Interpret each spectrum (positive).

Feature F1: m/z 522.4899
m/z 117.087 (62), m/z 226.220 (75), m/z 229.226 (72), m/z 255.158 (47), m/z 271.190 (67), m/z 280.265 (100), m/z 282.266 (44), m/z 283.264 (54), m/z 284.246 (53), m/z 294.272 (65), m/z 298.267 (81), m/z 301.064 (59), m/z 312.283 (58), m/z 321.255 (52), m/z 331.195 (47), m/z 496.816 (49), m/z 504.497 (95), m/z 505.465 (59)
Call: Ion formula probably C33H64NO3+. This scan alone may not settle the call. Some main peaks are unassigned, so the spectrum may be mixed. RT = 8.7 min

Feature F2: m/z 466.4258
m/z 101.057 (6), m/z 111.079 (8) "C7H11O+", m/z 123.082 (5), m/z 151.068 (6), m/z 177.092 (7), m/z 181.165 (7), m/z 211.132 (4) "C12H19O3+", m/z 226.065 (5), m/z 226.217 (100) "C14H28NO+", m/z 227.200 (4) "C14H27O2+", m/z 227.222 (13), m/z 235.202 (6), m/z 244.227 (20) "C14H30NO2+", m/z 245.229 (7), m/z 282.215 (4), m/z 311.178 (5), m/z 311.305 (5), m/z 431.390 (5) "C29H51O2+"
Call: Ion formula probably C29H56NO3+. RT = 9.0 min

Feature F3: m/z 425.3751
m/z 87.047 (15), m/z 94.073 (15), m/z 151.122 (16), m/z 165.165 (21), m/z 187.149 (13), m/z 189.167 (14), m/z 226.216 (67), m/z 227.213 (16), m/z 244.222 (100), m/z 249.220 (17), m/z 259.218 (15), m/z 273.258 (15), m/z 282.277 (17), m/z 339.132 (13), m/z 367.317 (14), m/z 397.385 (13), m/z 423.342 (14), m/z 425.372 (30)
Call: The ion is C30H49O+. This scan alone may not settle the call. Some main peaks are unassigned, so the spectrum may be mixed. RT = 8.7 min

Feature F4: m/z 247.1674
m/z 124.087 (100) "C6H10N3+", m/z 125.088 (32), m/z 165.118 (19), m/z 166.116 (11), m/z 206.140 (6) "C10H16N5+", m/z 247.169 (38)
Call: Ion formula probably C12H19N6+. RT = 8.6 min

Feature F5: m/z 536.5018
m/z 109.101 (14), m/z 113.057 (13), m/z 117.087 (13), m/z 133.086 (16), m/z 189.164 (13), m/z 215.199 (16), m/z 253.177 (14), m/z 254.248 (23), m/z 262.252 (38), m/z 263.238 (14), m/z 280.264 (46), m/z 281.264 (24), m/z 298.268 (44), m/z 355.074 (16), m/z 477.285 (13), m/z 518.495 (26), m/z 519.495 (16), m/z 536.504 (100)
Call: Ion formula probably C34H66NO3+. RT = 9.0 min

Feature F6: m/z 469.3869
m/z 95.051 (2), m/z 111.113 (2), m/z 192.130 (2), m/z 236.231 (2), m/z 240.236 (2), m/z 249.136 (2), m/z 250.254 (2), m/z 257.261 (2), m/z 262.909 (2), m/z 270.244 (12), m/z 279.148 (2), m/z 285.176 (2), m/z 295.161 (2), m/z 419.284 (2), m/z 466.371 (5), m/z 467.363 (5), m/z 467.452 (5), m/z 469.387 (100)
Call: Ion formula probably C26H54NaO5+. This ion alone may not settle the call. RT = 8.6 min

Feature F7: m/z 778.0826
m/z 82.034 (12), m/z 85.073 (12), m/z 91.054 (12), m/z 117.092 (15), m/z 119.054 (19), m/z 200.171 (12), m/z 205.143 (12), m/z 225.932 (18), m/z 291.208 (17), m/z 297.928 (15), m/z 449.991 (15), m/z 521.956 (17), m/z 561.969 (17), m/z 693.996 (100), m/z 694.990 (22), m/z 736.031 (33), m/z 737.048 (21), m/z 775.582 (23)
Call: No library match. Formula: undetermined. Low-mass fragments fit 117.092 C6H13O2+, 91.054 C7H7+. RT = 8.8 min

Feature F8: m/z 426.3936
m/z 83.087 (2), m/z 87.041 (2), m/z 109.103 (2), m/z 110.083 (2), m/z 177.087 (2), m/z 195.164 (2), m/z 225.186 (2), m/z 226.216 (100) "C14H28NO+", m/z 227.222 (11), m/z 233.192 (2), m/z 235.121 (2), m/z 244.227 (24) "C14H30NO2+", m/z 245.227 (6), m/z 257.105 (2), m/z 263.235 (2), m/z 285.256 (2), m/z 309.241 (2), m/z 407.368 (2)
Call: Ion formula probably C26H52NO3+. This scan alone may not settle the call. RT = 8.7 min

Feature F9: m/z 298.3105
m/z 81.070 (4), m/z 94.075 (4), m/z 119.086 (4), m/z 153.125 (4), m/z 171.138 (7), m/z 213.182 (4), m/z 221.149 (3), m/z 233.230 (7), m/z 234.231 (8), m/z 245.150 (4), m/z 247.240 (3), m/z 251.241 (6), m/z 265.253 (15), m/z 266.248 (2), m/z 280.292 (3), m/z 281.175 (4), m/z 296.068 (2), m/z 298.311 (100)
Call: Ion formula probably C19H40NO+. RT = 8.6 min

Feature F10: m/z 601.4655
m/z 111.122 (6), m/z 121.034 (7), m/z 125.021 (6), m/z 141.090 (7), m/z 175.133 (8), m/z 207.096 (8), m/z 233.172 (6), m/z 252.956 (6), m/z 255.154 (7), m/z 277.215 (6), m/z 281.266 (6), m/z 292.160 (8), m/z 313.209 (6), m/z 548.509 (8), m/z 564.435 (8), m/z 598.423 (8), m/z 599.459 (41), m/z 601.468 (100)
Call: Ion formula probably C32H66NaO8+. This ion alone may not settle the call. RT = 8.6 min

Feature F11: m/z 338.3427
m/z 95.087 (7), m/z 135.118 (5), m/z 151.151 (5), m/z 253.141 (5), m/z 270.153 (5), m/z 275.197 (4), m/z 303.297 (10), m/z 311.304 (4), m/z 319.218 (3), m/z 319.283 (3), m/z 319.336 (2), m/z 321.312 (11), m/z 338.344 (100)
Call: Ion formula probably C22H44NO+. RT = 8.7 min

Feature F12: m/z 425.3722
m/z 95.086 (6) "C7H11+", m/z 123.121 (8), m/z 125.133 (8) "C9H17+", m/z 127.117 (7), m/z 183.173 (4) "C12H23O+", m/z 197.185 (4), m/z 198.183 (8), m/z 208.178 (5), m/z 226.217 (100) "C14H28NO+", m/z 227.218 (11), m/z 244.226 (39) "C14H30NO2+", m/z 245.226 (11), m/z 295.316 (4), m/z 307.262 (4) "C20H35O2+", m/z 309.229 (5), m/z 355.204 (6), m/z 385.158 (6), m/z 425.369 (18) "C25H49N2O3+ precursor"
Call: Ion formula probably C25H49N2O3+. RT = 8.7 min

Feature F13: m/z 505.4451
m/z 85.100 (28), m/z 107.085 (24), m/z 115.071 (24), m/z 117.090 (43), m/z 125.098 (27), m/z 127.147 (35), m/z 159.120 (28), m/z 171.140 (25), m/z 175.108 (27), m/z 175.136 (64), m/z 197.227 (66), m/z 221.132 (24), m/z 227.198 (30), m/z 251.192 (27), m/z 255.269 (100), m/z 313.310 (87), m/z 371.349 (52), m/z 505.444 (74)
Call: Ion formula probably C29H61O6+. This scan alone may not settle the call. RT = 8.8 min

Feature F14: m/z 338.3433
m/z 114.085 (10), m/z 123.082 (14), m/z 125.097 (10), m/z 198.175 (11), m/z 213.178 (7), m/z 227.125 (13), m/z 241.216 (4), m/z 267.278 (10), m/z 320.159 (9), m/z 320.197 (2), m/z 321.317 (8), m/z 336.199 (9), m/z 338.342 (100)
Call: The ion is C22H44NO+. This scan alone may not settle the call. RT = 8.7 min

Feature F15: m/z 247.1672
m/z 107.968 (11), m/z 120.993 (3), m/z 124.086 (100) "C6H10N3+", m/z 124.129 (5), m/z 247.165 (72) "C12H19N6+ precursor"
Call: Ion formula probably C12H19N6+. This scan alone may not settle the call. RT = 8.6 min

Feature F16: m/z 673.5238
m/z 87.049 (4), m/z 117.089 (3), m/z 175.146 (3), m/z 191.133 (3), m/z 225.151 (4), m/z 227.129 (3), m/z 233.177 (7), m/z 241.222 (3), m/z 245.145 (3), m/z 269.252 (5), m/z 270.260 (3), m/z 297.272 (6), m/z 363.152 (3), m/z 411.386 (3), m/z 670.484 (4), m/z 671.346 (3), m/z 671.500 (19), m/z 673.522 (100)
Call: Ion formula probably C36H74NaO9+. This ion alone may not settle the call. RT = 8.9 min

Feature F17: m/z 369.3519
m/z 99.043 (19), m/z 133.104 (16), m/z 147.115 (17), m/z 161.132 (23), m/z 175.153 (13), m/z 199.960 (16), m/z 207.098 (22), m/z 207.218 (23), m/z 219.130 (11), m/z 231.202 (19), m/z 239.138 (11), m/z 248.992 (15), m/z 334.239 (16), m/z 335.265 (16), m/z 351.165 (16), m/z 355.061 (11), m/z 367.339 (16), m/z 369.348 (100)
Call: Ion formula probably C27H45+. This scan alone may not settle the call. RT = 8.9 min

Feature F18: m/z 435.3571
m/z 98.984 (100) "H4O4P+", m/z 177.077 (6), m/z 211.105 (8), m/z 243.176 (4), m/z 261.177 (6), m/z 417.337 (9), m/z 433.350 (12)
Call: [M+H]+ of C24H51O4P; a weak lead is Tris(2-ethylhexyl)phosphate, CCCCC(CC)COP(=O)(OCC(CC)CCCC)OCC(CC)CCCC or something close to it. Class: Organic phosphoric acids and derivatives. This scan alone may not settle the call. RT = 9.0 min.
Possible structures for C24H51O4P [M+H]+ (probability): Tris(2-ethylhexyl)phosphate, CCCCC(CC)COP(=O)(OCC(CC)CCCC)OCC(CC)CCCC: 0.35; trioctyl phosphate, CCCCCCCCOP(=O)(OCCCCCCCC)OCCCCCCCC: 0.03; didodecyl hydrogen phosphate, CCCCCCCCCCCCOP(=O)(O)OCCCCCCCCCCCC: 0.03; something else: 0.59

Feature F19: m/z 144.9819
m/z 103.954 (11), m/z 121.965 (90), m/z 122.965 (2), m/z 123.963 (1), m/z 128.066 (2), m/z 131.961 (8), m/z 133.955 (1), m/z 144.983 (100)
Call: Ion formula probably C5H2N2NaS+. This scan alone may not settle the call. Some main peaks are unassigned, so the spectrum may be mixed. RT = 9.0 min

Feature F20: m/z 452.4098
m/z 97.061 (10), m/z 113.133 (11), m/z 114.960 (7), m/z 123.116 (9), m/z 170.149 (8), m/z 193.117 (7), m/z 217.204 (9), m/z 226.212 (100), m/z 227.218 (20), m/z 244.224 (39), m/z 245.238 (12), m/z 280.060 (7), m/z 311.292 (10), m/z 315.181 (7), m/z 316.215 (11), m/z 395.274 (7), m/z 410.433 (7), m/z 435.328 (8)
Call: Ion formula probably C28H54NO3+. Some main peaks are unassigned, so the spectrum may be mixed. RT = 8.9 min

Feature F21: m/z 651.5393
m/z 89.060 (14), m/z 99.120 (16), m/z 113.133 (22) "C8H17+", m/z 115.075 (13) "C6H11O2+", m/z 117.092 (19), m/z 119.103 (15), m/z 169.194 (15) "C12H25+", m/z 175.130 (47), m/z 227.236 (34) "C15H31O+", m/z 285.280 (100) "C18H37O2+", m/z 286.278 (29), m/z 291.221 (17), m/z 294.206 (10), m/z 299.063 (13), m/z 343.317 (22) "C21H43O3+", m/z 415.329 (10), m/z 633.463 (15), m/z 651.538 (25) "C36H75O9+ precursor"
Call: Ion formula probably C36H75O9+. Class: Organooxygen compounds. RT = 8.8 min.
Possible structures for C36H74O9 [M+H]+ (probability): CCCCCCCCCCCCOC(C)COC(C)COC(C)COC(C)COC(C)COC(C)COC(C)COC(C)CO: 0.20; something else: 0.80

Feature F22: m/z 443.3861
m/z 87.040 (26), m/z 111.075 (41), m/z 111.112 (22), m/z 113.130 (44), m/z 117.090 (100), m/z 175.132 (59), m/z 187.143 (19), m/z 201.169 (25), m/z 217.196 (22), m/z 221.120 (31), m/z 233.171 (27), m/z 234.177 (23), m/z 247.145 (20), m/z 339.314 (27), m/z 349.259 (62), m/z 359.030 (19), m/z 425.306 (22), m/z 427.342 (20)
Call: The ion is C30H51O2+. This scan alone may not settle the call. Some main peaks are unassigned, so the spectrum may be mixed. RT = 8.8 min

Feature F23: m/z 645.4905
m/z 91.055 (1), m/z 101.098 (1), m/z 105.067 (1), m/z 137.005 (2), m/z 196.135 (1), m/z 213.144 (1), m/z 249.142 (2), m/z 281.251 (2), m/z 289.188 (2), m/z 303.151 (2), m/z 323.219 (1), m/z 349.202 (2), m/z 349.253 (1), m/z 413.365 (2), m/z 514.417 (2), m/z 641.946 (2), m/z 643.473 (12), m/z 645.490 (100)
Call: Ion formula probably C34H70NaO9+. This ion alone may not settle the call. RT = 8.5 min

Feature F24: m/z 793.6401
m/z 117.091 (11) "C6H13O2+", m/z 127.111 (1), m/z 145.122 (100) "C8H17O2+", m/z 146.126 (12), m/z 171.136 (1), m/z 175.135 (8), m/z 217.180 (4) "C12H25O3+", m/z 233.172 (6), m/z 289.237 (25) "C16H33O4+", m/z 290.240 (3), m/z 291.217 (3), m/z 349.266 (2), m/z 361.295 (4), m/z 433.360 (2), m/z 505.410 (2), m/z 523.398 (1), m/z 577.463 (1), m/z 793.643 (3) "C44H89O11+ precursor"
Call: Ion formula probably C44H89O11+. RT = 8.9 min

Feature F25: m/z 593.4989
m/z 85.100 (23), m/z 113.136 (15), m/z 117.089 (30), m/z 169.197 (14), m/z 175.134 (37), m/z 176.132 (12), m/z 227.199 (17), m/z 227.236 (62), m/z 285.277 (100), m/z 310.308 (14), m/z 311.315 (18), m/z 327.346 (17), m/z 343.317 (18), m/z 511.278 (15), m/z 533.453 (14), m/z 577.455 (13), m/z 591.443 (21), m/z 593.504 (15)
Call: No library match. Formula: undetermined. Low-mass fragments fit 85.100 C6H13+. RT = 8.7 min

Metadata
Sample origin: Homo sapiens
MS platform: maXis
Preparation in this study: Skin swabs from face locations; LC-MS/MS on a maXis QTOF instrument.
Material: facial skin swab
Time: day 14, 0 hours after use
Treatment: Colgate facial cleanser
Project: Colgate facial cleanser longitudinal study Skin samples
